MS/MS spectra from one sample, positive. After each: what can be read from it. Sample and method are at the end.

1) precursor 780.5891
- moz=98.0958 int=5 ann=C6H12N+
- moz=184.0728 int=100
- moz=196.0730 int=45 ann=C6H15NO4P+
- moz=780.5881 int=13 ann=C45H83NO7P+ (precursor)
Annotation?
Tentative composition C45H83NO7P+. RT 23.7 min.

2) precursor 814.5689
- moz=86.0962 int=5 ann=C5H12N+
- moz=184.0731 int=100
- moz=535.2707 int=19
- moz=814.5717 int=23 ann=C48H81NO7P+ (precursor)
Best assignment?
Probably PC O-40:8;O, C48H82NO8P, as [M+H-H2O]+. A better scan would help confirm this. Estimated probability 0.73. RT 23.7 min.

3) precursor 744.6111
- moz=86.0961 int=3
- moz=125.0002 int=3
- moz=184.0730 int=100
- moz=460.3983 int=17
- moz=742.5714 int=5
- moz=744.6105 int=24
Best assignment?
Tentative formulas, best first: C46H82NO6+ (80% of fragment height). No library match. RT 23.5 min.

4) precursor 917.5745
- moz=503.2428 int=4
- moz=551.2635 int=25 ann=C33H35N4O4+
- moz=565.2430 int=6 ann=C33H33N4O5+
- moz=579.2598 int=12 ann=C34H35N4O5+
- moz=607.2545 int=9 ann=C35H35N4O6+
- moz=625.2203 int=24
- moz=639.2798 int=16 ann=C36H39N4O7+
- moz=643.2287 int=9
- moz=917.5753 int=100 ann=C56H77N4O7+ (precursor)
Annotation?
Tentatively C=Cc1c(C)c2cc3nc(c4c5nc(cc6[nH]c(cc1[nH]2)c(C)c6CC)C(C)=C5C(=O)OC4(OC)C(=O)OC)C(CCC(=O)OCC=C(C)CCCC(C)CCCC(C)CCCC(C)C)C3C or a related isomer (C56H76N4O7, [M+H]+). A better scan would help confirm this. Estimated probability 0.59. RT 23.1 min.
Ranked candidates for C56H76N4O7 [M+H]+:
- 0.59 C=Cc1c(C)c2cc3nc(c4c5nc(cc6[nH]c(cc1[nH]2)c(C)c6CC)C(C)=C5C(=O)OC4(OC)C(=O)OC)C(CCC(=O)OCC=C(C)CCCC(C)CCCC(C)CCCC(C)C)C3C
- 0.41 none of these

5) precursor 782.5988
- moz=86.0963 int=3
- moz=98.0959 int=2
- moz=124.9998 int=3
- moz=184.0730 int=100
- moz=196.0728 int=15 ann=C6H15NO4P+
- moz=276.2681 int=4 ann=C19H34N+
- moz=780.5895 int=3
- moz=782.6025 int=6 ann=C45H85NO7P+ (precursor)
Best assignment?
Tentative composition C45H85NO7P+. Estimated probability 0.85. RT 23.7 min.

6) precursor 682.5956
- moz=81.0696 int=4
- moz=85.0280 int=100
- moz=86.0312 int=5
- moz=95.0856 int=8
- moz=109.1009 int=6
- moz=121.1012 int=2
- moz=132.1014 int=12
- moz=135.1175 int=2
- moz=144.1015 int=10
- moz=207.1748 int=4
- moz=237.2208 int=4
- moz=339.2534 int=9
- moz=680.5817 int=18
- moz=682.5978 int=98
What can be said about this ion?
Tentative formulas, best first: C41H80NO6+ (91% of fragment height). Assuming C41H80NO6+: peaks explained: 339.2534 C20H35O4+, 207.1748 C14H23O+, 109.1009 C8H13+, 95.0856 C7H11+, 85.0280 C4H5O2+, 81.0696 C6H9+. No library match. RT 23.3 min.

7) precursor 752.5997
- moz=81.0691 int=7 ann=C6H9+
- moz=95.0854 int=9 ann=C7H11+
- moz=104.1066 int=91 ann=C5H14NO+
- moz=119.0850 int=9 ann=C9H11+
- moz=129.0544 int=4 ann=C6H9O3+
- moz=132.1015 int=30 ann=C6H14NO2+
- moz=147.1162 int=3
- moz=168.0790 int=4
- moz=184.0730 int=10
- moz=203.1796 int=7 ann=C15H23+
- moz=294.3151 int=8 ann=C20H40N+
- moz=307.2993 int=5 ann=C21H39O+
- moz=361.2734 int=38 ann=C23H37O3+
- moz=392.2926 int=23 ann=C27H38NO+
- moz=611.5401 int=10 ann=C41H71O3+
- moz=752.6003 int=100 ann=C44H82NO8+ (precursor)
Best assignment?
Tentative composition C44H82NO8+. RT 23.5 min.

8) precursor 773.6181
- moz=86.0959 int=4 ann=C5H12N+
- moz=124.9992 int=4 ann=C2H6O4P+
- moz=184.0727 int=100
- moz=185.0760 int=14
- moz=771.6051 int=12
Which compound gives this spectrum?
Probably SM 38:2;O3, C43H85N2O7P, as [M+H]+. Estimated probability 0.86. RT 23.8 min.

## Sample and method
Organism or sample type: Orbicella faveolata
Acquired on: impact II
Preparation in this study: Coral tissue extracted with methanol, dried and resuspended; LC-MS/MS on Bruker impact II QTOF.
This injection: time: Fall; material: coral tissue extract
Data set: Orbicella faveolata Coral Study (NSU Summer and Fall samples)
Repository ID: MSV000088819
